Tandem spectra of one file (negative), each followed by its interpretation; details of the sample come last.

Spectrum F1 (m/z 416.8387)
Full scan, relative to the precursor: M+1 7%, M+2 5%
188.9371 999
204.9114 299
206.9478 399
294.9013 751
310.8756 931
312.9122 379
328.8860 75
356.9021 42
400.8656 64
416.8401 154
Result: Reads as inorganic or metal-containing ion. RT = 1114 s CE 35.

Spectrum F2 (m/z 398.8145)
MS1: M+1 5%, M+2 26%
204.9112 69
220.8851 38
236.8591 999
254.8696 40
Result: Reads as inorganic or metal-containing ion. RT = 1138 s CE 35.

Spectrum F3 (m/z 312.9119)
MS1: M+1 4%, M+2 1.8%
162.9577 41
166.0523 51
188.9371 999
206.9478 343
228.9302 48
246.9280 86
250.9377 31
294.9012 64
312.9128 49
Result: Reads as inorganic or metal-containing ion. RT = 1090 s CE 35.

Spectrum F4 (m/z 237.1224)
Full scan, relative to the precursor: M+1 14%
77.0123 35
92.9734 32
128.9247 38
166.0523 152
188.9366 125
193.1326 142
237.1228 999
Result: Tentative composition C12H17N2O3-. A better scan would help confirm this. RT = 1100 s CE 35.

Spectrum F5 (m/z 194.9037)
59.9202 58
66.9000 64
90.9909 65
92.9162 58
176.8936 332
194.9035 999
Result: Reads as inorganic or metal-containing ion. RT = 1093 s CE 35.

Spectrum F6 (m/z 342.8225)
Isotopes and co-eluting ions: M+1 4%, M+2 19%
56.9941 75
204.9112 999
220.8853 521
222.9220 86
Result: Reads as inorganic or metal-containing ion. RT = 1128 s CE 35.

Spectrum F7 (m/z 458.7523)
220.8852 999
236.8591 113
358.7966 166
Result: Reads as inorganic or metal-containing ion. RT = 1131 s CE 35.

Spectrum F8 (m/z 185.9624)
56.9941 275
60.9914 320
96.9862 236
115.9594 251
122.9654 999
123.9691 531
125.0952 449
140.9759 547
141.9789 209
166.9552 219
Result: Reads as inorganic or metal-containing ion. RT = 1104 s CE 35.

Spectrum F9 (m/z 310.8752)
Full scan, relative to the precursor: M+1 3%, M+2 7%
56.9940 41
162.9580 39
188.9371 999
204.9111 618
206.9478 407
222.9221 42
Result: Reads as inorganic or metal-containing ion. RT = 1117 s CE 35.

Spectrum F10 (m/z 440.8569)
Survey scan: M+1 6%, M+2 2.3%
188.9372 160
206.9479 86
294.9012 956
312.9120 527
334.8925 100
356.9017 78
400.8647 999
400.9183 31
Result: Reads as inorganic or metal-containing ion. RT = 1103 s CE 35.

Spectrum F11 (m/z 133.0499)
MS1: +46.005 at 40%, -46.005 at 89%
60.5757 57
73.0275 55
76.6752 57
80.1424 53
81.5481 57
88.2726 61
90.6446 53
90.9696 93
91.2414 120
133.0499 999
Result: Tentative composition C5H9O4-. A better scan would help confirm this. RT = 1124 s CE 35.

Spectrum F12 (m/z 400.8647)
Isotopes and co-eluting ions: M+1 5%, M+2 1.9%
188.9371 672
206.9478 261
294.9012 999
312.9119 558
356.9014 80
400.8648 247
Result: Reads as inorganic or metal-containing ion. RT = 1111 s CE 35.

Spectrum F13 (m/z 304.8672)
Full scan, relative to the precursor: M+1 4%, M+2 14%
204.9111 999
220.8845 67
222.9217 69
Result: Reads as inorganic or metal-containing ion. RT = 1121 s CE 35.

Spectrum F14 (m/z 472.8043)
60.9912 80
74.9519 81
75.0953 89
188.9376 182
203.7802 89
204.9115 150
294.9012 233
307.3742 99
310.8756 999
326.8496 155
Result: Reads as inorganic or metal-containing ion. RT = 1121 s CE 35.

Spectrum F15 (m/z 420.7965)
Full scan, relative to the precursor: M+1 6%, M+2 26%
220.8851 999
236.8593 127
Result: Reads as inorganic or metal-containing ion. RT = 1135 s CE 35.

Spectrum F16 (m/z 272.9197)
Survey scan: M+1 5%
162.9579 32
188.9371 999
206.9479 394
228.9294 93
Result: Reads as inorganic or metal-containing ion. RT = 1107 s CE 35.

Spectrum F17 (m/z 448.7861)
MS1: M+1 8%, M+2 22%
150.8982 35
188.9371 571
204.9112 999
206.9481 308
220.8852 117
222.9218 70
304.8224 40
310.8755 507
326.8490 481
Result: Reads as inorganic or metal-containing ion. RT = 1121 s CE 35.

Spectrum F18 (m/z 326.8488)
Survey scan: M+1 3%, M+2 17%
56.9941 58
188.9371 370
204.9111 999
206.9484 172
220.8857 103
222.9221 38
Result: Reads as inorganic or metal-containing ion. RT = 1124 s CE 35.

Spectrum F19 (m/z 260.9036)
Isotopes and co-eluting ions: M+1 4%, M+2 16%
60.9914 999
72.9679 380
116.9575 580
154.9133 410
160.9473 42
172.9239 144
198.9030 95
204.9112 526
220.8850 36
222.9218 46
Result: Reads as inorganic or metal-containing ion. RT = 1138 s CE 35.

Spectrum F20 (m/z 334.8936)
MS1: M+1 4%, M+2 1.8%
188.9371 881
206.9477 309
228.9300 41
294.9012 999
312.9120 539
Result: Reads as inorganic or metal-containing ion. RT = 1114 s CE 35.

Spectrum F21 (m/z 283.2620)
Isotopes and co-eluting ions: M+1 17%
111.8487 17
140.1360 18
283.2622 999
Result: Tentative composition C18H35O2-. A better scan would help confirm this. RT = 1100 s CE 35.

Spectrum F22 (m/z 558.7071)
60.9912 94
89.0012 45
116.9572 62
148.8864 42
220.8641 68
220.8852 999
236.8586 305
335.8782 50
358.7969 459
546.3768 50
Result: Reads as inorganic or metal-containing ion. RT = 1138 s CE 35.

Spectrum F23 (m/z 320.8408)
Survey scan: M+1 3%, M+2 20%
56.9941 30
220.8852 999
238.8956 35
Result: Reads as inorganic or metal-containing ion. RT = 1141 s CE 35.

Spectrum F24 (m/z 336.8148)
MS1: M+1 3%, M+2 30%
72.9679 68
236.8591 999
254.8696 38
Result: Reads as inorganic or metal-containing ion. RT = 1134 s CE 35.

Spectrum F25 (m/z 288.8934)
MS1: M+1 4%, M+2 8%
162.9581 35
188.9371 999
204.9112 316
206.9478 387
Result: Reads as inorganic or metal-containing ion. RT = 1117 s CE 35.

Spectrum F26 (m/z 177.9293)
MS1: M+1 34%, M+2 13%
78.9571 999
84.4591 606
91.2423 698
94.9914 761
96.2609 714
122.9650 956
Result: Reads as inorganic or metal-containing ion. RT = 1131 s CE 35.

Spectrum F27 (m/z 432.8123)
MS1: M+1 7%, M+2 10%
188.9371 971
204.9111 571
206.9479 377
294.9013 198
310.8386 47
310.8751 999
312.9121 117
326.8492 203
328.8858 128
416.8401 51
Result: Reads as inorganic or metal-containing ion. RT = 1118 s CE 35.

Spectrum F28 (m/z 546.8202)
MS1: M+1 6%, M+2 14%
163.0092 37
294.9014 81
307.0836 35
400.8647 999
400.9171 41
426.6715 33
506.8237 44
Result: Reads as inorganic or metal-containing ion. RT = 1097 s CE 35.

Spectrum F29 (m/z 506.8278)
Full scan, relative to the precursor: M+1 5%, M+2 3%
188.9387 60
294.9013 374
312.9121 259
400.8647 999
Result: Reads as inorganic or metal-containing ion. RT = 1103 s CE 35.

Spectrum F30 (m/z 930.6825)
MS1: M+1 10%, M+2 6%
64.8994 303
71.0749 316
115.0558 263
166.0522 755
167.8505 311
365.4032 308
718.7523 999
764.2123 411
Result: Tentative composition C51H96NO13-. A better scan would help confirm this. Much of the strong signal is not assigned to this ion. RT = 1093 s CE 35.

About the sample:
Sample origin: Mus musculus
Mass spectrometer: Thermo Q Exactive Orbitrap
This injection: material: fetal brain; time: embryonic day 18; health: normal pregnancy (euglycemic); genotype: wild type dam; treatment: 13C-glucose infusion of dam for 3 hours; chromatography: HILIC; SeQuant ZIC-HILIC (150 x 2.1mm,5um)
Dataset: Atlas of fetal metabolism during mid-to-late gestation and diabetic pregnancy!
